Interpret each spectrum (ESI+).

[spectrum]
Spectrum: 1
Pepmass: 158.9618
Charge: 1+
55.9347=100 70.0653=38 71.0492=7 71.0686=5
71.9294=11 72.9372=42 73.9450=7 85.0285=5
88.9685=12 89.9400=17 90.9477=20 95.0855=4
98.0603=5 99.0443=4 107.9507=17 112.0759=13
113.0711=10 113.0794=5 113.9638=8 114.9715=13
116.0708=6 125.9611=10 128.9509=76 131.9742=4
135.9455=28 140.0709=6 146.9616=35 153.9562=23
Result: Likely iron adduct ion: FeC3H5NO3+. Confidence 0.97. Retention time: 2.1 min.

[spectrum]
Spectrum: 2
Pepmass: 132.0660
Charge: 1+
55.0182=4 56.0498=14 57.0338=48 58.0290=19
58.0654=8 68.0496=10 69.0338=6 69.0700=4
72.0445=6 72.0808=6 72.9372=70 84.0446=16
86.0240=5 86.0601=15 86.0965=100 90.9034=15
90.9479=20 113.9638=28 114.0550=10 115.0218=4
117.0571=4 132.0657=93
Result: C5H10NO3+; most likely C5H9NO3 as [M+H]+. No structure assigned. Retention time: 2.2 min.

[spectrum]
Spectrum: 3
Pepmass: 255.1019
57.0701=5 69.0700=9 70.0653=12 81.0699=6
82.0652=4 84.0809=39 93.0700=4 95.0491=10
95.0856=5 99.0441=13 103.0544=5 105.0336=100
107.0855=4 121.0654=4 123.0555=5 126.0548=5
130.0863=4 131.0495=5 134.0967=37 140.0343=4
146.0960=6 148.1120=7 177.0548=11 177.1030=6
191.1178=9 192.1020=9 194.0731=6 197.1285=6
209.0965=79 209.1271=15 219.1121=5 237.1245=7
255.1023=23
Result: Neutral losses: CH2O2 to 209.0965, C6H6 to 177.0548. Small ions: 148.1120 C10H14N+, 146.0960 C10H12N+, 134.0967 C9H12N+, 123.0555 C6H7N2O+, 95.0491 C6H7O+, 84.0809 C5H10N+, 81.0699 C6H9+, 70.0653 C4H8N+, 69.0700 C5H9+, 57.0701 C4H9+. Possible markers: 84.0809 (lysine or pipecolate immonium). Formula: undetermined. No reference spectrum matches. Retention time: 2.8 min.

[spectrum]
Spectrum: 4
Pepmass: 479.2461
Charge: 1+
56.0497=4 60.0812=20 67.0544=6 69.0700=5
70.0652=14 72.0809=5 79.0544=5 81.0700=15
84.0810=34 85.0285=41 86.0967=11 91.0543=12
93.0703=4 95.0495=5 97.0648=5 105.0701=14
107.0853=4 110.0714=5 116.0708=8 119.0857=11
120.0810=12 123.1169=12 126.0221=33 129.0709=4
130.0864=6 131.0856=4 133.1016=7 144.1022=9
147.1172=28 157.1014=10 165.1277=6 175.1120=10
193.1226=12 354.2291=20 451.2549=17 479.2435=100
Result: Small ions: 165.1277 C11H17O+, 157.1014 C12H13+, 147.1172 C11H15+, 144.1022 C7H14NO2+, 133.1016 C10H13+, 131.0856 C10H11+, 130.0864 C6H12NO2+, 123.1169 C9H15+, 120.0810 C8H10N+, 119.0857 C9H11+, 116.0708 C5H10NO2+, 110.0714 C5H8N3+, 107.0853 C8H11+, 105.0701 C8H9+, 97.0648 C6H9O+, 95.0495 C6H7O+, 93.0703 C7H9+, 91.0543 C7H7+, 86.0967 C5H12N+, 85.0285 C4H5O2+, 84.0810 C5H10N+, 81.0700 C6H9+, 79.0544 C6H7+, 72.0809 C4H10N+, 70.0652 C4H8N+, 69.0700 C5H9+, 67.0544 C5H7+, 60.0812 C3H10N+, 56.0497 C3H6N+. Possible markers: 120.0810 (phenylalanine immonium), 91.0543 (benzyl or tropylium), 86.0967 (leucine or isoleucine immonium). Formula: undetermined. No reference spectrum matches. Retention time: 4.2 min.

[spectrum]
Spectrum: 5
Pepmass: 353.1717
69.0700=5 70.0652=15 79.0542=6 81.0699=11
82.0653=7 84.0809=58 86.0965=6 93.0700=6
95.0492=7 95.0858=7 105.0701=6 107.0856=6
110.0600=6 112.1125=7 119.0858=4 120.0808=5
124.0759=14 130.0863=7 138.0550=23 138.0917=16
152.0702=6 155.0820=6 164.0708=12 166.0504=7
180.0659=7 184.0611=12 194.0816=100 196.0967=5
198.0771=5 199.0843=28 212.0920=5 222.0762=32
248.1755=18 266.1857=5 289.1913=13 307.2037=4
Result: Tentative formulas, best first: C17H25N2O6+ (score 0.69, explains 95%). If C17H25N2O6+: fragment formulas: 222.0762 C11H12NO4+, 212.0920 C10H14NO4+, 198.0771 C9H12NO4+, 196.0967 C10H14NO3+, 194.0816 C10H12NO3+, 184.0611 C8H10NO4+, 180.0659 C9H10NO3+, 166.0504 C8H8NO3+, 164.0708 C9H10NO2+, 155.0820 C7H11N2O2+, 152.0702 C8H10NO2+, 138.0917 C8H12NO+, 138.0550 C7H8NO2+, 130.0863 C6H12NO2+, 124.0759 C7H10NO+, 120.0808 C8H10N+, 119.0858 C9H11+, 112.1125 C7H14N+, 110.0600 C6H8NO+, 107.0856 C8H11+, 105.0701 C8H9+, 95.0858 C7H11+, 95.0492 C6H7O+, 93.0700 C7H9+, 86.0965 C5H12N+, 84.0809 C5H10N+, 82.0653 C5H8N+, 81.0699 C6H9+, 79.0542 C6H7+, 70.0652 C4H8N+, 69.0700 C5H9+. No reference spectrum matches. Retention time: 4.3 min.

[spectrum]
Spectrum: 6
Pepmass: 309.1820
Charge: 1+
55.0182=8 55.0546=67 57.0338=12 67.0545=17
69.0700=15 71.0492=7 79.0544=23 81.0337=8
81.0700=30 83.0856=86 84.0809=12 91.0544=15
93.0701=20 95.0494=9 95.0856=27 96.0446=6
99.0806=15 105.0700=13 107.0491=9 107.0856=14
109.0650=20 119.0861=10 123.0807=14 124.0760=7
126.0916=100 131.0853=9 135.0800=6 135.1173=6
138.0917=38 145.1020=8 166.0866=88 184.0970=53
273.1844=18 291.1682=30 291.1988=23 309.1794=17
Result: Best ion formula, uncertain: C16H25N2O4+. Confidence 0.55. Retention time: 4.5 min.
Peak formulas, by exact mass: m/z 309.1794 precursor | m/z 184.0970 C9H14NO3+ | m/z 166.0866 C9H12NO2+ | m/z 145.1020 C11H13+ | m/z 138.0917 C8H12NO+ | m/z 135.1173 C10H15+ | m/z 135.0800 C9H11O+ | m/z 131.0853 C10H11+ | m/z 126.0916 C7H12NO+ | m/z 124.0760 C7H10NO+ | m/z 123.0807 C8H11O+ | m/z 119.0861 C9H11+ | m/z 109.0650 C7H9O+ | m/z 107.0856 C8H11+ | m/z 107.0491 C7H7O+ | m/z 105.0700 C8H9+ | m/z 99.0806 C6H11O+ | m/z 96.0446 C5H6NO+ | m/z 95.0856 C7H11+ | m/z 95.0494 C6H7O+ | m/z 93.0701 C7H9+ | m/z 91.0544 C7H7+ | m/z 84.0809 C5H10N+ | m/z 83.0856 C6H11+ | m/z 81.0700 C6H9+ | m/z 81.0337 C5H5O+ | m/z 79.0544 C6H7+ | m/z 71.0492 C4H7O+ | m/z 69.0700 C5H9+ | m/z 67.0545 C5H7+ | m/z 57.0338 C3H5O+ | m/z 55.0546 C4H7+ | m/z 55.0182 C3H3O+

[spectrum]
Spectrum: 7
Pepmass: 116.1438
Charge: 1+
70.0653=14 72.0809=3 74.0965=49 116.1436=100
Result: C7H18N+; most likely C7H17N as [M+H]+. No structure assigned. Confidence 0.88. Retention time: 5.1 min.
Peak formulas, by exact mass: m/z 116.1436 precursor | m/z 74.0965 C4H12N+ | m/z 72.0809 C4H10N+

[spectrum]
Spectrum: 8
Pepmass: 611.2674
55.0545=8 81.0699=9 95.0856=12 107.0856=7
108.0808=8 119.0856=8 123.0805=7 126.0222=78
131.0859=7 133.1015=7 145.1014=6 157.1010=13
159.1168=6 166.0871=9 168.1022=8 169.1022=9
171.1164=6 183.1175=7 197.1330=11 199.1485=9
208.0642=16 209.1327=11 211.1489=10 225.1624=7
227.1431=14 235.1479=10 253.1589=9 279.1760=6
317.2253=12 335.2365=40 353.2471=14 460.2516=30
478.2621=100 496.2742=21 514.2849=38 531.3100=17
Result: C26H47N2O10S2+; most likely C26H43NO10S2 as [M+NH4]+. No structure assigned. Confidence 0.84. Retention time: 5.9 min.
Chance of each structure for C26H43NO10S2 [M+NH4]+: CC(CCC(=O)NCCS(=O)(=O)O)C1CCC2C3C(=O)CC4CC(OS(=O)(=O)O)CCC4(C)C3CC(O)C12C (in silico) (0.06) | CC(CCC(=O)NCCS(=O)(=O)O)C1CCC2C3C(OS(=O)(=O)O)CC4CC(=O)CCC4(C)C3CC(O)C12C (in silico) (0.04) | not listed (0.90)
Peak formulas, by exact mass: m/z 531.3100 C26H47N2O7S+ | m/z 514.2849 C26H44NO7S+ | m/z 317.2253 C16H33N2O2S+ | m/z 227.1431 C16H19O+ | m/z 211.1489 C16H19+ | m/z 208.0642 C7H14NO4S+ | m/z 199.1485 C15H19+ | m/z 197.1330 C15H17+ | m/z 183.1175 C14H15+ | m/z 171.1164 C13H15+ | m/z 169.1022 C13H13+ | m/z 168.1022 C9H14NO2+ | m/z 166.0871 C9H12NO2+ | m/z 159.1168 C12H15+ | m/z 157.1010 C12H13+ | m/z 145.1014 C11H13+ | m/z 133.1015 C10H13+ | m/z 131.0859 C10H11+ | m/z 126.0222 C2H8NO3S+ | m/z 123.0805 C8H11O+ | m/z 119.0856 C9H11+ | m/z 108.0808 C7H10N+ | m/z 107.0856 C8H11+ | m/z 95.0856 C7H11+ | m/z 81.0699 C6H9+ | m/z 55.0545 C4H7+

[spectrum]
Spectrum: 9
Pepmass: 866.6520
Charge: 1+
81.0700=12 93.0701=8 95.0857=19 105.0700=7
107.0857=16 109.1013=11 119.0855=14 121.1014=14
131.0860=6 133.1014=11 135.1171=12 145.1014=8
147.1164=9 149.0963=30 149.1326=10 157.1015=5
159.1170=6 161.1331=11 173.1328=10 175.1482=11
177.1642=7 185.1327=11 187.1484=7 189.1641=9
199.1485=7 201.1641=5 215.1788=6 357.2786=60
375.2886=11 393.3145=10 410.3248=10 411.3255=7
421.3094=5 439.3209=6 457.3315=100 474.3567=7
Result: Small ions: 173.1328 C13H17+, 161.1331 C12H17+, 159.1170 C12H15+, 157.1015 C12H13+, 149.1326 C11H17+, 149.0963 C10H13O+, 147.1164 C11H15+, 145.1014 C11H13+, 135.1171 C10H15+, 133.1014 C10H13+, 131.0860 C10H11+, 121.1014 C9H13+, 119.0855 C9H11+, 109.1013 C8H13+, 107.0857 C8H11+, 105.0700 C8H9+, 95.0857 C7H11+, 93.0701 C7H9+, 81.0700 C6H9+. Formula: undetermined. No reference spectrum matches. Retention time: 7.1 min.

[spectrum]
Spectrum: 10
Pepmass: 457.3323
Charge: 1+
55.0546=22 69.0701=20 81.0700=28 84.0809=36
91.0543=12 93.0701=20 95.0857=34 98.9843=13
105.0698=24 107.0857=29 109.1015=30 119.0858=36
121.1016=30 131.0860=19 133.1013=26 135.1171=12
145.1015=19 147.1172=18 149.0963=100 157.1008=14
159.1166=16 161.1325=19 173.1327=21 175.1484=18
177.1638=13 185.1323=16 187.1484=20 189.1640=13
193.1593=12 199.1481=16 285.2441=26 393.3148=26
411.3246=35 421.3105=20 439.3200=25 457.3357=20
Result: Neutral losses: 2 H2O to 421.3105, CH2O2 + H2O to 393.3148. Small ions: 173.1327 C13H17+, 161.1325 C12H17+, 159.1166 C12H15+, 157.1008 C12H13+, 149.0963 C10H13O+, 147.1172 C11H15+, 145.1015 C11H13+, 135.1171 C10H15+, 133.1013 C10H13+, 131.0860 C10H11+, 121.1016 C9H13+, 119.0858 C9H11+, 109.1015 C8H13+, 107.0857 C8H11+, 105.0698 C8H9+, 95.0857 C7H11+, 93.0701 C7H9+, 91.0543 C7H7+, 84.0809 C5H10N+, 81.0700 C6H9+, 69.0701 C5H9+, 55.0546 C4H7+. Possible markers: 84.0809 (lysine or pipecolate immonium). Formula: undetermined. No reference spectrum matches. Retention time: 7.1 min.

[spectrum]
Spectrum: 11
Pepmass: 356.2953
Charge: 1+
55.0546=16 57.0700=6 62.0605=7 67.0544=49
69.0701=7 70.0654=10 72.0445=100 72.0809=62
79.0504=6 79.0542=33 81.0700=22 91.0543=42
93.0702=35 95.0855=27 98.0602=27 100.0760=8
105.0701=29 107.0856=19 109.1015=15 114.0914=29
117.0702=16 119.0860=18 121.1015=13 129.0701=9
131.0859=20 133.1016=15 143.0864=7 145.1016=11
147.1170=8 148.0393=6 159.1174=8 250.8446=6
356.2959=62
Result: Tentatively the lipid FA 22:6 amide of dimethylamine (C24H37NO, [M+H]+). Confidence 0.57. Retention time: 9.0 min.
Peak formulas, by exact mass: m/z 356.2959 precursor | m/z 159.1174 C12H15+ | m/z 147.1170 C11H15+ | m/z 145.1016 C11H13+ | m/z 143.0864 C11H11+ | m/z 133.1016 C10H13+ | m/z 131.0859 C10H11+ | m/z 129.0701 C10H9+ | m/z 121.1015 C9H13+ | m/z 119.0860 C9H11+ | m/z 117.0702 C9H9+ | m/z 114.0914 C6H12NO+ | m/z 109.1015 C8H13+ | m/z 107.0856 C8H11+ | m/z 105.0701 C8H9+ | m/z 100.0760 C5H10NO+ | m/z 98.0602 C5H8NO+ | m/z 95.0855 C7H11+ | m/z 93.0702 C7H9+ | m/z 91.0543 C7H7+ | m/z 81.0700 C6H9+ | m/z 79.0542 C6H7+ | m/z 72.0809 C4H10N+ | m/z 72.0445 C3H6NO+ | m/z 70.0654 C4H8N+ | m/z 69.0701 C5H9+ | m/z 67.0544 C5H7+ | m/z 62.0605 C2H8NO+ | m/z 57.0700 C4H9+ | m/z 55.0546 C4H7+

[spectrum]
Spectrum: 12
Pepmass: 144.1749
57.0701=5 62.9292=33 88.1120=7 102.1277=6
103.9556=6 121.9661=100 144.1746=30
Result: Best ion formula, uncertain: C9H22N+. Much of the strong signal is not assigned to this ion. Retention time: 9.7 min.

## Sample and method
Organism: Mus musculus
Instrument: Q Exactive
Sample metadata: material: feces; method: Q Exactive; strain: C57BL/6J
Dataset: Hyperglycemic Gut Antibiotic Resilience
Tags: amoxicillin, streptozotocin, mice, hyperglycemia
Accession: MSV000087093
